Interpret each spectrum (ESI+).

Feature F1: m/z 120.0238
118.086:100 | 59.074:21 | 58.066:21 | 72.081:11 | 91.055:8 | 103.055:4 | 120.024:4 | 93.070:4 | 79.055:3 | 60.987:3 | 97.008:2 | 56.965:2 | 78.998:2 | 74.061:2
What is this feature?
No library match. No confident formula. Elutes at 56 s.

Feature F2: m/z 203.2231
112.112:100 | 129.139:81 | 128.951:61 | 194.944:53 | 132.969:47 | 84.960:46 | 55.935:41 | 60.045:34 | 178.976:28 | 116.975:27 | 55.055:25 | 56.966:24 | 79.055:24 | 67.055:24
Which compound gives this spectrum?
The ion is C10H27N4+. A better scan would help confirm this. Some main peaks are unassigned, so the spectrum may be mixed. Elutes at 56 s.

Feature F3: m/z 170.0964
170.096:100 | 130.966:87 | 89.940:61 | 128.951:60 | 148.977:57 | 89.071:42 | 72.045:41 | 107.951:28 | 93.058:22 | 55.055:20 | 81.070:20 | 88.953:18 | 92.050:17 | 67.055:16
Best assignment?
Tentative composition C12H12N+. Some main peaks are unassigned, so the spectrum may be mixed. Elutes at 56 s.

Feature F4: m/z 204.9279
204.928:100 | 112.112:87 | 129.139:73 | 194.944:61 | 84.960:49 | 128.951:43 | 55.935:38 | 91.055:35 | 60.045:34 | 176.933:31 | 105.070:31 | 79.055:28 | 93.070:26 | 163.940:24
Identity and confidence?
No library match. No confident formula. Mass differences fit CO to 176.933. Elutes at 56 s.

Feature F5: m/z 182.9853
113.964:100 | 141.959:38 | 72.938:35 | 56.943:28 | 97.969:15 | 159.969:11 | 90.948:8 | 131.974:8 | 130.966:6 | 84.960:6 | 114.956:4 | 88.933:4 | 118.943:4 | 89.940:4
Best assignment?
Likely inorganic or metal-containing ion. Confidence 0.80. Elutes at 57 s.

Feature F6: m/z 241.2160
81.070:100 = C6H9+ | 95.086:94 = C7H11+ | 67.055:78 = C5H7+ | 69.070:75 = C5H9+ | 241.216:75 = C15H29O2+ precursor | 194.943:71 | 57.071:70 = C4H9+ | 83.086:62 = C6H11+ | 109.102:55 = C8H13+ | 55.055:54 = C4H7+ | 93.070:53 = C7H9+ | 217.959:49 | 176.933:38 | 71.086:38 = C5H11+
Identity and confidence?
Tentatively the lipid FA 15:1 (C15H28O2, [M+H]+). Confidence 0.57. Elutes at 57 s.

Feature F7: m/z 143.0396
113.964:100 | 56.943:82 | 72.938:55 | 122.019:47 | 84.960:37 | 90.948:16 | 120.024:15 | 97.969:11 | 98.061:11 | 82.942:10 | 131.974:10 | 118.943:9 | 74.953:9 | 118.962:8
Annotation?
Likely inorganic or metal-containing ion. A better scan would help confirm this. Confidence 0.78. Elutes at 57 s.

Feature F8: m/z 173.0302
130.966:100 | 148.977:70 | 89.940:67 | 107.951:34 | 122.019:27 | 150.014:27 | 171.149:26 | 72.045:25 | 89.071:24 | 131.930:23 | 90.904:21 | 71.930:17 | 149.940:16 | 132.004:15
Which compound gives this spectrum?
Likely inorganic or metal-containing ion. Confidence 0.80. Elutes at 58 s.

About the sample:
Organism: Mus musculus
Mass spectrometer: Q Exactive
Preparation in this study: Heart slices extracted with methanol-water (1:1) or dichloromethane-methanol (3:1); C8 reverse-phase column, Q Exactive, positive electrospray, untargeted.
Latitude and longitude as deposited: 35.19 N, 97.44 W
Treatment: carnitine
Extract: methanol-water (1:1)
Method: C8 column, positive mode, Q Exactive
Material: heart slices
Title: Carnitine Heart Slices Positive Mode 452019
